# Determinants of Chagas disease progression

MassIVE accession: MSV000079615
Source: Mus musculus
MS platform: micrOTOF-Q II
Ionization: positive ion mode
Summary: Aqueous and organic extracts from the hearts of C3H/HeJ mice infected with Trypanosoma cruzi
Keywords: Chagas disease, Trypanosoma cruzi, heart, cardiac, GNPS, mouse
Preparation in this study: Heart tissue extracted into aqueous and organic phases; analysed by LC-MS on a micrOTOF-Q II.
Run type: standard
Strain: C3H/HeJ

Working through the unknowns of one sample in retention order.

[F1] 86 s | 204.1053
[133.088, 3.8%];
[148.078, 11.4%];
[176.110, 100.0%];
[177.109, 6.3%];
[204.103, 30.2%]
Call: Ion formula probably C12H14NO2+. This scan alone may not settle the call.

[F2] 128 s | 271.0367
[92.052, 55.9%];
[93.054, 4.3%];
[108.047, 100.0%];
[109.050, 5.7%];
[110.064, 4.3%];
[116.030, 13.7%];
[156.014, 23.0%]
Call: [M+H]+ of C9H10N4O2S2: sulfamethizole, Cc1nnc(NS(=O)(=O)c2ccc(N)cc2)s1.

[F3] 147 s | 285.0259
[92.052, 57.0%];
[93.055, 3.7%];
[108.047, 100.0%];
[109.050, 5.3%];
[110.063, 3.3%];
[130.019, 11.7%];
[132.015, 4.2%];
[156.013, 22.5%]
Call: Likely Sulfachloropyridazine, Nc1ccc(S(=O)(=O)Nc2ccc(Cl)nn2)cc1 (C10H9ClN4O2S, [M+H]+).

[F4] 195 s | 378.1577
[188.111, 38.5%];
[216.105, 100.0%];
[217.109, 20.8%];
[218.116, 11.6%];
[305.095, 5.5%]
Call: Neutral losses: C6H10O5 to 216.105. Candidate ion formulas, none certain: C16H28NO7S+, score 0.17.

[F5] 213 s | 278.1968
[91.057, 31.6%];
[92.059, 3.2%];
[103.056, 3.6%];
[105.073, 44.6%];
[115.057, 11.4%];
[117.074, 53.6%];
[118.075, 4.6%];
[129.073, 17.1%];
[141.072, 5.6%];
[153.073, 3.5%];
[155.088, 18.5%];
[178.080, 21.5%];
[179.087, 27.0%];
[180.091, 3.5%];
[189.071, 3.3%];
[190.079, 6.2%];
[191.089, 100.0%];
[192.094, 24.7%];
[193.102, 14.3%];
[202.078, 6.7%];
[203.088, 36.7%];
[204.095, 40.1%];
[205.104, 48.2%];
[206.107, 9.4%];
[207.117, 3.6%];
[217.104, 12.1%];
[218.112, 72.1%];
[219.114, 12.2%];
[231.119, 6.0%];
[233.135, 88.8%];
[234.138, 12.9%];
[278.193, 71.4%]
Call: Candidate ion formulas, none certain: C17H28NS+, score 0.52. The first would be C17H27NS as [M+H]+. Assuming C17H28NS+: fragments: 233.135 C15H21S+, 205.104 C13H17S+, 191.089 C12H15S+, 179.087 C11H15S+, 155.088 C9H15S+, 129.073 C7H13S+, 117.074 C6H13S+, 115.057 C6H11S+, 105.073 C5H13S+, 91.057 C4H11S+.

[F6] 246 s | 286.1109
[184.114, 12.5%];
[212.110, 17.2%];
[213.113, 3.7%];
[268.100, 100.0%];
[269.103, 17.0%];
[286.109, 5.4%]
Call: Likely Coumarin 343, O=C(O)c1cc2cc3c4c(c2oc1=O)CCCN4CCC3 (C16H15NO4, [M+H]+).
Annotated peaks: 184.114 C13H14N+; 268.100 C16H14NO3+ loss of H2O; 286.109 C16H16NO4+ (precursor)
Possible structures for C16H15NO4 [M+H]+ (probability): 0.82 Coumarin 343, O=C(O)c1cc2cc3c4c(c2oc1=O)CCCN4CCC3; 0.18 other

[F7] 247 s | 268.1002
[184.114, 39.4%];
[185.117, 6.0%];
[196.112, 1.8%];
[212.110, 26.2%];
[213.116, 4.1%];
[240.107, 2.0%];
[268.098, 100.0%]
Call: Ion formula probably C16H14NO3+. This ion alone may not settle the call.
Annotated peaks: 184.114 C13H14N+ loss of C3O3; 196.112 C14H14N+ loss of C2O3; 268.098 C16H14NO3+ (precursor)

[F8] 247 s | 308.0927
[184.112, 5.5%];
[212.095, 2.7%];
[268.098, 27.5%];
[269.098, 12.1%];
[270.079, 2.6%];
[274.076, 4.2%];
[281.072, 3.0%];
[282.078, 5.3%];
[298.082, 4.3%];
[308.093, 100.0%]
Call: Likely Coumarin 343, O=C(O)c1cc2cc3c4c(c2oc1=O)CCCN4CCC3 (C16H15NO4, [M+Na]+). This ion alone may not settle the call.
Annotated peaks: 270.079 C15H12NO4+ loss of CH3Na; 308.093 C16H15NNaO4+ (precursor)

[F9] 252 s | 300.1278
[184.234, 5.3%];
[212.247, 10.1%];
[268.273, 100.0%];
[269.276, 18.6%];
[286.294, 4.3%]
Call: Composition C17H18NO4+; not identified further. This scan alone may not settle the call. Some main peaks are unassigned, so the spectrum may be mixed.

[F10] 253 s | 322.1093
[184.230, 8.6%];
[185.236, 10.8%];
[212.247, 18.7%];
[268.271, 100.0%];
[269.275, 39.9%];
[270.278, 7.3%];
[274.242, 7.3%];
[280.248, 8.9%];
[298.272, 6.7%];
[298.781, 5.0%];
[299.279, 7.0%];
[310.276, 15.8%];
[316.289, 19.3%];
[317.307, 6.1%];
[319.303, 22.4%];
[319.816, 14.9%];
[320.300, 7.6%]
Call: Composition C17H17NNaO4+; not identified further. This ion alone may not settle the call.

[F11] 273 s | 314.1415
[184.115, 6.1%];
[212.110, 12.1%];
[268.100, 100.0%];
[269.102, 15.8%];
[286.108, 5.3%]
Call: Reads as calcium adduct ion (CaC17H24NO2+).

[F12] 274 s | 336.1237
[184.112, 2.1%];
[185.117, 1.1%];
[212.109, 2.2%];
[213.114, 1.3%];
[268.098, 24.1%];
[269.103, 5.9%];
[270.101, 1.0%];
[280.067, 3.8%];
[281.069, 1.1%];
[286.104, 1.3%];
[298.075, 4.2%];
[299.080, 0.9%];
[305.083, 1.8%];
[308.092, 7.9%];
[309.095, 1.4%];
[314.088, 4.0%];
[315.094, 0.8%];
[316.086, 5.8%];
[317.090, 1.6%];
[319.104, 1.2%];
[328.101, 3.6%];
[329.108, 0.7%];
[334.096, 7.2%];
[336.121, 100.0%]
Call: [M+Na]+ of C18H19NO4: Coumarin 314, CCOC(=O)c1cc2cc3c4c(c2oc1=O)CCCN4CCC3.

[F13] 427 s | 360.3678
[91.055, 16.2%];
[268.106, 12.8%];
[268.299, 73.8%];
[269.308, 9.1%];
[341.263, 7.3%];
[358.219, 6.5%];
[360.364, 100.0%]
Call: [M]+ of C25H46N; probably Cetalkonium, CCCCCCCCCCCCCCCC[N+](C)(C)Cc1ccccc1 or a near isomer.
Annotated peaks: 91.055 C7H7+; 268.299 C18H38N+ loss of C7H8; 360.364 C25H46N+ (precursor)
Possible structures for C25H46N [M]+ (probability): 0.41 Cetalkonium, CCCCCCCCCCCCCCCC[N+](C)(C)Cc1ccccc1; 0.59 other

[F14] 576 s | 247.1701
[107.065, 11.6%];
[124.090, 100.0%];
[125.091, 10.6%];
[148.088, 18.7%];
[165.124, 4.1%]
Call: Ion formula probably C16H23O2+.

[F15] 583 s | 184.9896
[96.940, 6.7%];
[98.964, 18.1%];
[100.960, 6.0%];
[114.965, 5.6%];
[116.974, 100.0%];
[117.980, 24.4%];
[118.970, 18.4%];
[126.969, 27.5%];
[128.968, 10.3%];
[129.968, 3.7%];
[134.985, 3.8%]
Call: Reads as inorganic or metal-containing ion.
